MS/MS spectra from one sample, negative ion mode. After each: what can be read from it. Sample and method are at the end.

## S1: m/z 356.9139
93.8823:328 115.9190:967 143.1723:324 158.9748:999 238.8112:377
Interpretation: Reads as inorganic or metal-containing ion. Estimated probability 0.65. Retention time: 122 s. Collision energy 25.

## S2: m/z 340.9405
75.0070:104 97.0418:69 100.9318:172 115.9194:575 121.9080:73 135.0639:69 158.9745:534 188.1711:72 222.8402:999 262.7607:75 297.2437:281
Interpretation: Reads as inorganic or metal-containing ion. Estimated probability 0.80. Retention time: 123 s. Collision energy 25.

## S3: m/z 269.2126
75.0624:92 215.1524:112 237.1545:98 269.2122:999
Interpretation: Ion formula probably C16H29O3-. This scan alone may not settle the call. Retention time: 123 s. Collision energy 25.

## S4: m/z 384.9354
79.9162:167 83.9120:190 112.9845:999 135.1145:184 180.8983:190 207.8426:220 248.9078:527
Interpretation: Reads as inorganic or metal-containing ion. Estimated probability 0.80. Retention time: 123 s. Collision energy 25.

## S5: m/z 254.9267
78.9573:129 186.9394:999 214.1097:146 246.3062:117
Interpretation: Reads as inorganic or metal-containing ion. Estimated probability 0.65. The spectrum may be mixed. Retention time: 123 s. Collision energy 25.

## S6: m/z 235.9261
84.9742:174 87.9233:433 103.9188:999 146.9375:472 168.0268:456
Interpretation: Reads as inorganic or metal-containing ion. Estimated probability 0.65. Retention time: 124 s. Collision energy 25.

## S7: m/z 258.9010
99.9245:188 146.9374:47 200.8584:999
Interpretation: Reads as inorganic or metal-containing ion. This scan alone may not settle the call. Estimated probability 0.78. Retention time: 125 s. Collision energy 25.

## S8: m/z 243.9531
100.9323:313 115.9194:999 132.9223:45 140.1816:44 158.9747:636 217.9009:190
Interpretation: Reads as inorganic or metal-containing ion. Estimated probability 0.80. Retention time: 126 s. Collision energy 25.

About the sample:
Organism: Homo sapiens
MS platform: Thermo Q Exactive Orbitrap
Study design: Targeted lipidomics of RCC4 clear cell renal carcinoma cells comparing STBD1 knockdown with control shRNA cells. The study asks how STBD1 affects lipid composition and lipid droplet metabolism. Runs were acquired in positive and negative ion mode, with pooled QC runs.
Medium: DMEM with 10% fetal bovine serum
Method: negative ion mode
Genotype: STBD1 knockdown (shSTBD1)
Strain: RCC4
Material: renal cancer cells
Extract: methanol-chloroform lipid extraction
Title: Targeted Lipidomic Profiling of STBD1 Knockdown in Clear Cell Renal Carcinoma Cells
